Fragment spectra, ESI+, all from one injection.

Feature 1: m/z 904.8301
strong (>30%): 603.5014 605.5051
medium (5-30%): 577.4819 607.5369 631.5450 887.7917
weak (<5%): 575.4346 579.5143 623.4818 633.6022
Ion formula probably C57H110NO6+. Much of the strong signal is not assigned to this ion. Retention 28.9 min.

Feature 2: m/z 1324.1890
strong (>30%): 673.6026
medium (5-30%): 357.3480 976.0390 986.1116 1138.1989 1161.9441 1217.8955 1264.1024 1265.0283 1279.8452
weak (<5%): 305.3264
Ion formula probably C90H156NaO4+. Another ion of the same compound would help confirm this. Retention 29.3 min.

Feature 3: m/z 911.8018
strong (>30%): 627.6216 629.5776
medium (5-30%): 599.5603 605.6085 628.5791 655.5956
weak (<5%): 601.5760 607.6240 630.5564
Ion formula C57H108NaO6+; adduct and structure open. A better scan would help confirm this. Retention 29.2 min.

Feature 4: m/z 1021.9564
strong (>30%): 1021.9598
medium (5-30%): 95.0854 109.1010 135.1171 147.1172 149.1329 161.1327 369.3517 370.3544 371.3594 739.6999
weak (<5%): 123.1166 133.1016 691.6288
Ion formula probably C72H123O2+. The selected precursor is its M+2 isotope peak. Confidence 0.58. Retention 29.2 min.

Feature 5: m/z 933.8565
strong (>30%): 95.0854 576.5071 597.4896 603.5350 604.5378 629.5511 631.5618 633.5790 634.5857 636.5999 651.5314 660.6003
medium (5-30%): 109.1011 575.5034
Ion formula probably C58H113N2O6+. A better scan would help confirm this. Confidence 0.75. Retention 29.0 min.
Peak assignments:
95.0854: C7H11+
109.1011: C8H13+
575.5034: C37H67O4+
603.5350: C39H71O4+
631.5618: C36H75N2O6+
651.5314: C38H71N2O6+

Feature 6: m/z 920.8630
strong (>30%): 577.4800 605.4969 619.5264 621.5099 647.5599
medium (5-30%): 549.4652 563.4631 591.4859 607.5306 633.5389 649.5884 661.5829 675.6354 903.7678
Ion formula probably C58H114NO6+. Much of the strong signal is not assigned to this ion. Retention 29.6 min.

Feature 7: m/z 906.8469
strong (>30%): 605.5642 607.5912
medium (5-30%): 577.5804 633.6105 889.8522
Ion formula probably C57H112NO6+. Retention 29.4 min.

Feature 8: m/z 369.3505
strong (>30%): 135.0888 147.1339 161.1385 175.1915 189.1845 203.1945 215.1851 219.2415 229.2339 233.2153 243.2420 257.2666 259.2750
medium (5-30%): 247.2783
Ion formula C27H45+; adduct and structure open. A better scan would help confirm this. Much of the strong signal is not assigned to this ion. Retention 29.3 min.

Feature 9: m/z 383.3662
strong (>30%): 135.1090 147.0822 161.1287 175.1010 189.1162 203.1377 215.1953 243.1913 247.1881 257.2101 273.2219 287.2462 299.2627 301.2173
Ion formula C28H47+; adduct and structure open. A better scan would help confirm this. Much of the strong signal is not assigned to this ion. Retention 29.4 min.

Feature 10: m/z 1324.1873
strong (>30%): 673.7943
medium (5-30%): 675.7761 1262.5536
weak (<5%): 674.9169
Ion formula probably C90H156NaO4+. Another ion of the same compound would help confirm this. Much of the strong signal is not assigned to this ion. Retention 29.1 min.

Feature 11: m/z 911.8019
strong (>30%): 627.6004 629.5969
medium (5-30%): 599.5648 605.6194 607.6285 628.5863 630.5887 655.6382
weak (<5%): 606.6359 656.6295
Ion formula C57H108NaO6+; adduct and structure open. A better scan would help confirm this. Retention 29.4 min.

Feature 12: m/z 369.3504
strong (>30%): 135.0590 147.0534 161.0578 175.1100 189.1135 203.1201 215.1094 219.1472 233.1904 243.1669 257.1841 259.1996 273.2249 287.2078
Ion formula C27H45+; adduct and structure open. A better scan would help confirm this. Much of the strong signal is not assigned to this ion. Retention 28.9 min.

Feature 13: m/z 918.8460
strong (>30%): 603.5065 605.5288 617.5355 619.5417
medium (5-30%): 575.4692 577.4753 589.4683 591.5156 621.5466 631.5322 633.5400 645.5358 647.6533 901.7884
Ion formula C58H112NO6+; adduct and structure open. Much of the strong signal is not assigned to this ion. Retention 29.0 min.

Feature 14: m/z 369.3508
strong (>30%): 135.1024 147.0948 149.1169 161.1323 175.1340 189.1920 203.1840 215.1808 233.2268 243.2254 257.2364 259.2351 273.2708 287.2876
Ion formula C27H45+; adduct and structure open. A better scan would help confirm this. Much of the strong signal is not assigned to this ion. Retention 29.7 min.

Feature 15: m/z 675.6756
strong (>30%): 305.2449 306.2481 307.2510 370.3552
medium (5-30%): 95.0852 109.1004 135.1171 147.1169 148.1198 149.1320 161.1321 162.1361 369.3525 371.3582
Low-mass fragments fit 161.1321 C12H17+, 149.1320 C11H17+, 147.1169 C11H15+, 135.1171 C10H15+, 95.0852 C7H11+. Retention 29.2 min.

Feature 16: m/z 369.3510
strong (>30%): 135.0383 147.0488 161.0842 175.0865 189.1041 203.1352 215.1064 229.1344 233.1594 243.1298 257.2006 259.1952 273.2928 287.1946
Ion formula C27H45+; adduct and structure open. A better scan would help confirm this. Much of the strong signal is not assigned to this ion. Retention 29.5 min.

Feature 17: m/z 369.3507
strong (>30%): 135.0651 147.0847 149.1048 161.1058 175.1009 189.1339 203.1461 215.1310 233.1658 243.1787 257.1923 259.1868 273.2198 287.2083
Ion formula C27H45+; adduct and structure open. A better scan would help confirm this. Much of the strong signal is not assigned to this ion. Retention 29.0 min.

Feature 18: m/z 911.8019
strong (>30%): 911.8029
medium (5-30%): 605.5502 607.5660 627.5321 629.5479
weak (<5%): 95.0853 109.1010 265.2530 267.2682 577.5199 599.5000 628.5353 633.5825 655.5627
Likely formula C57H108O6 ([M+Na]+, ion C57H108NaO6+). Confidence 0.86. Retention 29.4 min.
Peak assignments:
95.0853: C7H11+
109.1010: C8H13+
265.2530: C18H33O+
267.2682: C18H35O+
577.5199: C37H69O4+
599.5000: C37H68NaO4+
605.5502: C39H73O4+
607.5660: C39H75O4+
627.5321: C39H72NaO4+
633.5825: C41H77O4+
655.5627: C41H76NaO4+
911.8029: precursor

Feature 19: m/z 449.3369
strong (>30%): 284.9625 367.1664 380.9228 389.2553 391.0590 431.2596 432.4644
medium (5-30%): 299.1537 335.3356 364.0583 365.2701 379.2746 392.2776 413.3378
Ion formula probably C26H45N2O4+. A better scan would help confirm this. Much of the strong signal is not assigned to this ion. Retention 29.6 min.

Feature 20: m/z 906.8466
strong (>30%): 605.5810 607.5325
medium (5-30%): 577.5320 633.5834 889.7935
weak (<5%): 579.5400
Ion formula C57H112NO6+; adduct and structure open. A better scan would help confirm this. Retention 29.2 min.

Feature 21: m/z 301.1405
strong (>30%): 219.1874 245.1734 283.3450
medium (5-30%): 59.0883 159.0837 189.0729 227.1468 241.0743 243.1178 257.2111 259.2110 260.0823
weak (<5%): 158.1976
Ion formula probably C16H22NaO4+. A better scan would help confirm this. Retention 29.7 min.

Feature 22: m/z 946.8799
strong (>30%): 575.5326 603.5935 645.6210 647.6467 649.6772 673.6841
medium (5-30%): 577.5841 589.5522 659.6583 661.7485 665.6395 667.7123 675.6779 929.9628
Ion formula C60H116NO6+; adduct and structure open. A better scan would help confirm this. Retention 29.7 min.

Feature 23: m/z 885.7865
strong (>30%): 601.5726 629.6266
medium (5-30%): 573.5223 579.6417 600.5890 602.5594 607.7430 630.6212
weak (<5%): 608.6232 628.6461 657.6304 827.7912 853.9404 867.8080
Ion formula C55H106NaO6+; adduct and structure open. A better scan would help confirm this. Retention 29.5 min.

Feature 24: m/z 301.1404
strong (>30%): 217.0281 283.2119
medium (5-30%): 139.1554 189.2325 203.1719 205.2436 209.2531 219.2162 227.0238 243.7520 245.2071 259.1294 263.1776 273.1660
Ion formula probably C16H22NaO4+. A better scan would help confirm this. Retention 29.4 min.

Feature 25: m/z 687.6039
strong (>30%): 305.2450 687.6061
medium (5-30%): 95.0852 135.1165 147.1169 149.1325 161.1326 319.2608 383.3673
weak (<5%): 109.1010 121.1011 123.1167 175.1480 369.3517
Likely SE 28:1/18:1, CCCCCCCCC=CCCCCCCCC(=O)OC1CCC2(C)C(=CCC3C2CCC2(C)C(C(C)CCC(C)C(C)C)CCC32)C1 or a close isomer (C46H80O2, [M+Na]+). Likely class: Steroids and steroid derivatives. Confidence 0.80. Retention 29.5 min.
Candidates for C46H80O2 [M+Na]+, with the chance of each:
SE 28:1/18:1, CCCCCCCCC=CCCCCCCCC(=O)OC1CCC2(C)C(=CCC3C2CCC2(C)C(C(C)CCC(C)C(C)C)CCC32)C1: 0.30
CCCCCCCCC=CCCCCCCCC(=O)OC1CCC2(C)C(=CCC3C2CCC2(C)C(C(C)CCCC(C)CC)CCC32)C1: 0.03
something else: 0.67
Peak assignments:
95.0852: C7H11+
109.1010: C8H13+
121.1011: C9H13+
123.1167: C9H15+
135.1165: C10H15+
147.1169: C11H15+
149.1325: C11H17+
161.1326: C12H17+
305.2450: C18H34NaO2+
319.2608: C19H36NaO2+
383.3673: C28H47+
687.6061: precursor

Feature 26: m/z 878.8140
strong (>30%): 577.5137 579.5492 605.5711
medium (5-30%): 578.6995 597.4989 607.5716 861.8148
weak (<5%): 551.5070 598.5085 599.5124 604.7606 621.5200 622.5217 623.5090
Ion formula C55H108NO6+; adduct and structure open. Retention 28.9 min.

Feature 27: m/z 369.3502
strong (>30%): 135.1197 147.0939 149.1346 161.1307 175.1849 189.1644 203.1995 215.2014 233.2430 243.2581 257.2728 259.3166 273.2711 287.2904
Ion formula C27H45+; adduct and structure open. A better scan would help confirm this. Much of the strong signal is not assigned to this ion. Retention 29.2 min.

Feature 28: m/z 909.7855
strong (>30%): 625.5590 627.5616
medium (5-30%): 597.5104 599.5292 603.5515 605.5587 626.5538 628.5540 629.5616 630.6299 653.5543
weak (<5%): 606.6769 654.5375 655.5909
Ion formula C57H106NaO6+; adduct and structure open. A better scan would help confirm this. Retention 28.9 min.

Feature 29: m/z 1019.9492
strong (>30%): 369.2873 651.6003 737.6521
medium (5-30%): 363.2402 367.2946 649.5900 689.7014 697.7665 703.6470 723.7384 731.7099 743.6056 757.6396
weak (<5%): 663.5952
Ion formula probably C72H123O2+. A better scan would help confirm this. Much of the strong signal is not assigned to this ion. Retention 29.1 min.

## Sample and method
Organism: Homo sapiens
MS platform: LTQ Velos ETD
Study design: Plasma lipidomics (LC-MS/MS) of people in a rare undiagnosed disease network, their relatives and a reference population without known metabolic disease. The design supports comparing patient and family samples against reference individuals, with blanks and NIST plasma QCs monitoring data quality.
Method: LC-MS/MS lipidomics positive mode
Material: blood plasma
Clinical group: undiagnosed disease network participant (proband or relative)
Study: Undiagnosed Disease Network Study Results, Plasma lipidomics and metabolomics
